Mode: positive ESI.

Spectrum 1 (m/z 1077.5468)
above 15% of base peak: 141.0173 [C6H5O4+]	421.3459	422.3471	423.3576 [C30H47O+]	439.3562 [C30H47O2+]	440.3587	457.3662 [C30H49O3+]
below 15%: 115.0395 [C5H7O3+]	133.0482 [C5H9O4+]	145.0490 [C6H9O4+]	149.1310 [C11H17+]	159.0278 [C6H7O5+]	175.1467 [C13H19+]	177.0383 [C6H9O6+]	177.1629 [C13H21+]	203.1793 [C15H23+]	219.1735 [C15H23O+]	245.1888 [C17H25O+]	381.3148 [C27H41O+]	403.3340 [C30H43+]	409.3441 [C29H45O+]	441.3645	458.3671	553.3847	571.4002	597.3750 [C36H53O7+]	598.3817	615.3896
Identity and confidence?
[M+H]+ of C52H84O23; a weak lead is CC1(C)CC2C3=CCC4C5(C)CCC(OC6OC(C(=O)O)C(O)C(O)C6OC6OC(CO)C(O)C(O)C6O)C(C)(CO)C5CCC4(C)C3(C)CCC2(C)C(OC2OCC(O)C(OC3OCC(O)C(O)C3O)C2O)C1O or something close to it. Retention time: 319 s.

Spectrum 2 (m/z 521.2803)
above 15% of base peak: 129.1006 [C6H13N2O+]	133.0617 [C4H9N2O3+]	164.1063 [C10H14NO+]	167.0802 [C8H11N2O2+]	194.1165 [C11H16NO2+]	196.1325 [C11H18NO2+]	199.1791 [C11H23N2O+]	212.1284 [C11H18NO3+]	213.1279 [C15H17O+]	230.1370 [C11H20NO4+]	231.1407	248.1471 [C11H22NO5+]	277.1896 [C16H25N2O2+]	305.1843 [C12H25N4O5+]	307.2001	317.1854	324.1513	325.2108	437.2408	438.2375	449.2422 [C22H33N4O6+ (loss of H8O4)]	467.2474 [C22H35N4O7+ (loss of 3 H2O)]
below 15%: 116.0714 [C5H10NO2+]	126.0548 [C6H8NO2+]	159.1124 [C7H15N2O2+]	261.1955 [C16H25N2O+]	278.1960 [C13H28NO5+]	468.2518 [C19H38N3O10+ (loss of C3H3N)]
Annotation?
Ion C22H41N4O10+, likely [M+H]+ of C22H40N4O10; structure open. Class: Carboxylic acids and derivatives. Retention time: 50 s.

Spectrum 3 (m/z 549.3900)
above 15% of base peak: 112.0755 [C6H10NO+]	134.0600 [C8H8NO+]	175.1075 [C7H15N2O3+]	229.1595 [C16H21O+]	245.1502	339.2675 [C24H35O+]	389.2470	513.3673 [C31H49N2O4+ (loss of 2 H2O)]	514.3734	531.3772 [C31H51N2O5+ (loss of H2O)]	532.3245	546.3458	547.3680
below 15%: 125.0906	152.0731	157.0976 [C7H13N2O2+]	176.1118	201.1631 [C15H21+]	301.2186 [C20H29O2+]	322.2620	353.2472	479.2640	497.3326 [C30H45N2O4+ (loss of CH8O2)]	498.2946	514.3103	515.3754	533.3289	547.3394
Identity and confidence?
Ion C31H53N2O6+, likely [M+H]+ of C31H52N2O6; structure open. Retention time: 418 s.
Structure candidates for C31H52N2O6 [M+H]+, most likely first: CC(=O)NC(CCCNC(=O)CCC(C)C1CCC2C3CCC4CC(O)CCC4(C)C3CC(O)C12C)C(=O)O: 30%; CC(=O)NC(CCCNC(=O)CCC(C)C1CCC2C3C(O)CC4CC(O)CCC4(C)C3CCC12C)C(=O)O: 21%; CC(=O)NC(CCCNC(=O)CCC(C)C1CCC2C3CC(O)C4CC(O)CCC4(C)C3CCC12C)C(=O)O: 10%; CC(CCC(=O)NC(CCCCNC=O)C(=O)O)C1CCC2C3CCC4CC(O)CCC4(C)C3CC(O)C12C (in silico): 3%; something else: 36%

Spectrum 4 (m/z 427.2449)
above 15% of base peak: 227.1362	335.2344	353.2431 [C22H34NaO2+ (loss of C2H2O3)]	371.2540	372.2575	409.1917	427.2417 [C24H36NaO5+ precursor]
below 15%: 133.0990	134.1010	147.1149	167.1037 [C8H16NaO2+]	171.1166 [C13H15+]	173.1299	185.1311	197.1297	211.1438	213.1592	221.1507	227.1776	239.1750	243.1705 [C15H24NaO+]	245.1509	293.2247	295.2068 [C21H27O+]	319.2317	354.2484	355.2553 [C22H36NaO2+ (loss of C2O3)]	373.2631
Annotation?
[M+Na]+ of C24H36O5; a weak lead is 3a-7,12-diketo-cholanic-acid, CC(CCC(=O)O)C1CCC2C3C(=O)CC4CC(O)CCC4(C)C3CC(=O)C12C or something close to it. Another ion of the same compound would help confirm this. Retention time: 371 s.

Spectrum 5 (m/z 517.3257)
above 15% of base peak: 166.0862 [C9H12NO2+]	343.1663	423.2969	441.3066	442.2928	459.3210	463.2951	465.3091	466.3053	471.3239	481.3046	482.3275	483.3207	484.3266	499.3145 [C27H44N2NaO5+ (loss of H2O)]	500.3418	501.3329	502.3359	517.3282 [C27H46N2NaO6+ precursor]
below 15%: 136.0769 [C8H10NO+]	151.0835 [C6H12N2NaO+]	388.2809 [C22H39NNaO3+]	406.2658	435.2982	445.2867 [C25H42NaO5+ (loss of C2H4N2O)]	447.3015	453.3080 [C26H42N2NaO3+ (loss of CH2O2 + H2O)]	472.3228
What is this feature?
Tentative composition C27H46N2NaO6+. Another ion of the same compound would help confirm this. Retention time: 341 s.

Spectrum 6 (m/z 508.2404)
above 15% of base peak: 120.0801 [C8H10N+]	136.0742 [C8H10NO+]	177.1017 [C10H13N2O+]	183.1137 [C9H15N2O2+]	183.1872	200.1288 [C10H18NO3+]	201.1240 [C9H17N2O3+]	205.0955 [C11H13N2O2+]	211.1784	223.1085	229.1184 [C10H17N2O4+]	230.1374	239.1742 [C13H23N2O2+]	286.1382	508.2444 [C23H34N5O8+ precursor]
below 15%: 116.0700 [C5H10NO2+]	129.1023 [C6H13N2O+]	143.1182 [C7H15N2O+]	163.0382 [C9H7O3+]	171.1128 [C8H15N2O2+]	187.0716 [C7H11N2O4+]	195.0787 [C14H11O+]	214.1095	215.1377 [C10H19N2O3+]	228.1346 [C10H18N3O3+]	263.1406	277.1910	287.1390
What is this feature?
Tentative composition C23H34N5O8+. Retention time: 201 s.

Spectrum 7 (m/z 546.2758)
above 15% of base peak: 136.0746 [C8H10NO+]	143.1154	148.0582	159.0758 [C6H11N2O3+]	173.1262	185.0912 [C8H13N2O3+]	185.1672	187.0699 [C7H11N2O4+]	187.1073 [C8H15N2O3+]	188.0724	191.0874	199.1856	213.1246	213.1541	215.1388 [C10H19N2O3+]	229.1194	231.1048	240.1337 [C11H18N3O3+]	245.0793	247.1267 [C10H19N2O5+]	257.0901	268.1669	270.1478 [C17H20NO2+]	272.1577	273.1123	282.1429	300.1550	332.1631 [C10H26N3O9+]
Best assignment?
Ion C23H40N5O10+, likely [M+H]+ of C23H39N5O10; structure open. This scan alone may not settle the call. Retention time: 139 s.

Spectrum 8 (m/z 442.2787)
above 15% of base peak: 102.0540 [C4H8NO2+]	124.0737 [C7H10NO+]	130.0491 [C5H8NO3+]	131.0521	148.0591 [C5H10NO4+]
below 15%: 105.0680 [C8H9+]	121.0992 [C9H13+]	131.0825	157.0975	159.1149 [C12H15+]	161.1303 [C12H17+]	162.1263 [C11H16N+]	166.0840 [C9H12NO2+]	176.0982	179.1394	183.0770	187.1437	189.0910 [C12H13O2+]	199.1537	221.1019 [C9H17O6+]	255.1347	277.2148 [C18H29O2+]	284.1551	343.1638	344.1693 [C16H26NO7+ (loss of C7H14)]	345.1235	399.1229	424.2874
What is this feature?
Tentative composition C23H40NO7+. Retention time: 384 s.

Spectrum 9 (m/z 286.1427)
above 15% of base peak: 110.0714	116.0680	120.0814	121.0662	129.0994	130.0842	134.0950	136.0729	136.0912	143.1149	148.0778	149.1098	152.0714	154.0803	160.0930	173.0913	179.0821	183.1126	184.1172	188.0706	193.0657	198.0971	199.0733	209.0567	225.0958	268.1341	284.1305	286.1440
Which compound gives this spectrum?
Tentative composition C17H20NO3+. This scan alone may not settle the call. Some main peaks are unassigned, so the spectrum may be mixed. Retention time: 71 s.

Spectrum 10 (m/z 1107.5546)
above 15% of base peak: 163.0592 [C6H11O5+]	421.3457 [C30H45O+]	422.3487	439.3553 [C30H47O2+]	440.3590	457.3654 [C30H49O3+]
below 15%: 141.0175 [C6H5O4+]	145.0489 [C6H9O4+]	159.0273 [C6H7O5+]	177.0388 [C6H9O6+]	201.1628 [C15H21+]	203.1788 [C15H23+]	321.0810 [C12H17O10+]	339.0898 [C12H19O11+]	381.3136 [C27H41O+]	403.3336 [C30H43+]	409.3434 [C29H45O+]	423.3593 [C30H47O+]	441.3618	458.3704	535.3755	553.3885	571.3976	572.3987	597.3779	598.3786	615.3870	616.3890
Best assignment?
[M+H]+ of C53H86O24; a weak lead is CC1(C)CC2C3=CCC4C5(C)CCC(OC6OC(C(=O)O)C(O)C(O)C6OC6OC(CO)C(O)C(O)C6O)C(C)(CO)C5CCC4(C)C3(C)CCC2(C)C(OC2OCC(O)C(O)C2OC2OC(CO)C(O)C(O)C2O)C1O or something close to it. Class: Organooxygen compounds. Retention time: 310 s.
Structure candidates for C53H86O24 [M+H]+, most likely first: Soyasaponin A2, CC1(C)CC2C3=CCC4C5(C)CCC(OC6OC(C(=O)O)C(O)C(O)C6OC6OC(CO)C(O)C(O)C6O)C(C)(CO)C5CCC4(C)C3(C)CCC2(C)C(OC2OCC(O)C(OC3OC(CO)C(O)C(O)C3O)C2O)C1O: 30%; CC1(C)CC2C3=CCC4C5(C)CCC(OC6OC(C(=O)O)C(O)C(O)C6OC6OC(CO)C(O)C(O)C6O)C(C)(CO)C5CCC4(C)C3(C)CCC2(C)C(OC2OCC(O)C(O)C2OC2OC(CO)C(O)C(O)C2O)C1O: 15%; CC1(C)CC2C3=CCC4C5(C)CCC(OC6OC(C(=O)O)C(O)C(O)C6OC6OC(CO)C(O)C(O)C6OC6OC(CO)C(O)C(O)C6O)C(C)(CO)C5CCC4(C)C3(C)CCC2(C)C(OC2OCC(O)C(O)C2O)C1O: 10%; something else: 45%

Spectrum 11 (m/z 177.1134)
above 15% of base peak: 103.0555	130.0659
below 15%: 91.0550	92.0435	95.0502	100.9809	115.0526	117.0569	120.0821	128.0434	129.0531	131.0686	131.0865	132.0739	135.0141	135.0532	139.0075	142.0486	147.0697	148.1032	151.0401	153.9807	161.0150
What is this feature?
Tentative composition C8H17O4+. May be an in-source fragment. Some main peaks are unassigned, so the spectrum may be mixed. Retention time: 265 s.

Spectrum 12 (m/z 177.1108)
above 15% of base peak: 103.0523	130.0629
below 15%: 62.9719	91.0533 [C7H7+ (loss of CH10O4)]	94.0728	101.0375	105.0690 [C8H9+ (loss of H8O4)]	117.0317	117.0559 [C5H9O3+ (loss of C3H8O)]	126.9755	128.0507	129.0581	130.0923	131.0687	131.0855	132.0766	132.0949	132.9874	133.0562	133.0886	139.0094	142.9603	143.0031	152.0558	159.1041	161.0957	174.0782	175.0315
Which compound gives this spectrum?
Tentative composition C8H17O4+. May be an in-source fragment. Retention time: 259 s.

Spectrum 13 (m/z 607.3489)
above 15% of base peak: 128.1059 [C7H14NO+]	136.0746 [C8H10NO+]	139.0374 [C7H7O3+]	177.0575	180.1008 [C10H14NO2+]	212.1283 [C11H18NO3+]	213.1218 [C10H17N2O3+]	219.1308 [C9H19N2O4+]	227.1739 [C12H23N2O2+]	241.1898 [C13H25N2O2+]	269.1849 [C14H25N2O3+]	325.2079	331.1611	343.1683 [C24H23O2+]	344.1598	344.1743 [C22H22N3O+]	358.1494	359.1570 [C19H23N2O5+]	360.1644	379.1634	464.2185	465.2217 [C28H33O6+]	466.2299 [C26H32N3O5+]	467.2375 [C28H35O6+]	468.2206	482.2223 [C26H32N3O6+]	591.3156 [C33H43N4O6+ (loss of CH4)]
below 15%: 129.1015 [C6H13N2O+]
Annotation?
Tentative composition C34H47N4O6+. Another ion of the same compound would help confirm this. Retention time: 311 s.

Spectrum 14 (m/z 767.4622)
above 15% of base peak: 133.0850 [C6H13O3+ (piece *CCOCCOCCO)]	177.1111 [C8H17O4+ (piece *CCOCCOCCOCCO)]
below 15%: 120.0825	130.0471	131.0687 [C6H11O3+]	134.0896	136.0759	159.1003 [C8H15O3+]	175.0960 [C8H15O4+]	180.1018	189.0860	219.1196 [C10H19O5+]	221.1381 [C10H21O5+ (piece *CCOCCOCCOCCOCCO)]	227.1773 [C17H23+]	229.1186	243.1283	246.1355	263.1469 [C12H23O6+]	265.1630 [C12H25O6+ (piece *CCOCCOCCOCCOCCOCCO)]	317.1478	353.2146 [C16H33O8+ (piece *CCOCCOCCOCCOCCOCCOCCOCCO)]	397.2420 [C18H37O9+ (piece *CCOCCOCCOCCOCCOCCOCCOCCOCCO)]	765.3290	765.3958	767.4635 [C34H71O18+ precursor]
Best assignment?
Likely HO-PEG17-OH, OCCOCCOCCOCCOCCOCCOCCOCCOCCOCCOCCOCCOCCOCCOCCOCCOCCO (C34H70O18, [M+H]+). Retention time: 270 s.
Structure candidates for C34H70O18 [M+H]+, most likely first: HO-PEG17-OH, OCCOCCOCCOCCOCCOCCOCCOCCOCCOCCOCCOCCOCCOCCOCCOCCOCCO: 81%; something else: 19%

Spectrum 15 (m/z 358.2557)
above 15% of base peak: 95.0855 [C7H11+]	137.1311 [C10H17+]	144.1000 [C7H14NO2+]	155.1424 [C10H19O+]	358.2559 [C19H36NO5+ precursor]
below 15%: 106.0715	107.0825	135.1153 [C10H15+]	144.1364 [C8H18NO+]	145.0995 [C11H13+]	147.1124	151.0885	157.1021 [C12H13+]	161.1282	163.0823	169.0992 [C13H13+]	173.1304 [C13H17+]	185.1326 [C14H17+]	187.1437	197.1270	200.1591	201.1600	213.1628 [C16H21+]	215.1718	299.1844 [C16H27O5+ (loss of C3H9N)]	339.2572	343.1642	356.2682
What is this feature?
Tentative composition C19H36NO5+. This scan alone may not settle the call. Retention time: 371 s.

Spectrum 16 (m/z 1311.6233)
above 15% of base peak: 175.0600 [C7H11O5+]	337.1127 [C13H21O10+]
below 15%: 127.0389 [C6H7O3+]	145.0502 [C6H9O4+]	157.0495 [C7H9O4+]	163.0596 [C6H11O5+]	176.0637
What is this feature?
Ion formula C61H99O30+; adduct and structure open. This scan alone may not settle the call. Retention time: 304 s.

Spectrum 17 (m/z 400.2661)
above 15% of base peak: 119.0842 [C9H11+]	121.0993 [C9H13+]	124.0741 [C7H10NO+]	135.1144	153.1260 [C10H17O+]	161.1309 [C12H17+]	179.1437 [C12H19O+]	197.1500	276.1178	278.1356	343.1577	400.2667 [C21H38NO6+ precursor]
below 15%: 93.0737	95.0869 [C7H11+]	107.0859 [C8H11+]	133.0985	143.0850 [C11H11+]	144.1017 [C7H14NO2+]	145.0989 [C11H13+]	166.0841 [C9H12NO2+]	179.0899 [C7H15O5+]	180.0995 [C10H14NO2+]	184.0769 [C12H10NO+]	221.1514 [C14H21O2+]	237.1613 [C18H21+]	303.1761 [C15H27O6+ (loss of C6H11N)]	309.1496	323.1787
What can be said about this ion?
Tentative composition C21H38NO6+. This scan alone may not settle the call. Retention time: 335 s.

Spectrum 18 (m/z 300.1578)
above 15% of base peak: 110.0716	116.0689 [C5H10NO2+]	127.0880	130.0646 [C9H8N+]	130.0853 [C6H12NO2+]	142.0860 [C7H12NO2+]	143.1160	158.0936	175.1174	187.1085	199.0747 [C13H11O2+]	255.1126	274.1879	300.1592 [C18H22NO3+ precursor]
below 15%: 98.0611 [C5H8NO+]	129.1018	132.0812 [C9H10N+]	136.0752 [C8H10NO+]	141.1006	144.0824	147.1135	157.1316	183.0782 [C13H11O+]	183.1136	188.1074 [C12H14NO+]	214.1588 [C15H20N+ (loss of C3H2O3)]	244.1626	257.1621
What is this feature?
[M+H]+ of C18H21NO3; a weak lead is Hydrocodone, COc1ccc2c3c1OC1C(=O)CCC4C(C2)N(C)CCC314 or something close to it. This scan alone may not settle the call. Retention time: 148 s.
Structure candidates for C18H21NO3 [M+H]+, most likely first: Hydrocodone, COc1ccc2c3c1OC1C(=O)CCC4C(C2)N(C)CCC314: 23%; Codeine, COc1ccc2c3c1OC1C(O)C=CC4C(C2)N(C)CCC341: 13%; COC1=CCC2C3Cc4ccc(O)c5c4C2(CCN3C)C1O5: 3%; COc1ccc2c3c1OC1C(O)=CCC4C(C2)N(C)CCC314: 3%; something else: 58%

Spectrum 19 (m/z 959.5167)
above 15% of base peak: 141.0172 [C6H5O4+]	149.1307 [C11H17+]	159.0265 [C6H7O5+]	189.1628 [C14H21+]	205.1561 [C14H21O+]	207.1724 [C14H23O+]	233.1875 [C16H25O+]	421.3435 [C30H45O+]	422.3476	439.3544 [C30H47O2+]	440.3577	457.3647 [C30H49O3+]	458.3673
below 15%: 111.0454 [C6H7O2+]	129.0535 [C6H9O3+]	147.0634 [C6H11O4+]	163.0582 [C6H11O5+]	175.1479 [C13H19+]	177.0376 [C6H9O6+]	193.1563 [C13H21O+]	201.1626 [C15H21+]	203.1778 [C15H23+]	215.1786 [C16H23+]	219.1725 [C15H23O+]	287.0732 [C12H15O8+]	381.3098 [C27H41O+]	597.3728 [C36H53O7+]	615.3896
Identity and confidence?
[M+H]+ of C48H78O19; a weak lead is CC1OC(OC2C(OC3C(OC4CCC5(C)C(CCC6(C)C5CC=C5C7CC(C)(CO)CC(O)C7(C)CCC56C)C4(C)CO)OC(C(=O)O)C(O)C3O)OC(CO)C(O)C2O)C(O)C(O)C1O or something close to it. Retention time: 359 s.
Structure candidates for C48H78O19 [M+H]+, most likely first: CC1OC(OC2C(OC3C(OC4CCC5(C)C(CCC6(C)C5CC=C5C7CC(C)(CO)CC(O)C7(C)CCC56C)C4(C)CO)OC(C(=O)O)C(O)C3O)OC(CO)C(O)C2O)C(O)C(O)C1O: 26%; soyasaponin A3, CC1OC(OC2C(OC3C(OC4CCC5(C)C(CCC6(C)C5CC=C5C7CC(C)(C)C(O)C(O)C7(C)CCC56C)C4(C)CO)OC(C(=O)O)C(O)C3O)OC(CO)C(O)C2O)C(O)C(O)C1O: 11%; CC1OC(OC2C(OC3C(OC4CCC5(C)C(CCC6(C)C5CC=C5C7CC(C)(CO)C(C)C(O)C7(C)CCC56C)C4CO)OC(C(=O)O)C(O)C3O)OC(CO)C(O)C2O)C(O)C(O)C1O: 5%; something else: 58%

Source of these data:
Listed for the study as a whole: Homo sapiens, Rattus norvegicus
Acquired on: maXis
Preparation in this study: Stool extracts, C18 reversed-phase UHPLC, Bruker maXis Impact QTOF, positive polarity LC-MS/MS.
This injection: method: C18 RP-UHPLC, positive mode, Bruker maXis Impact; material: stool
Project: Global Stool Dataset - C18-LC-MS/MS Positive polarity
Keywords: Stool
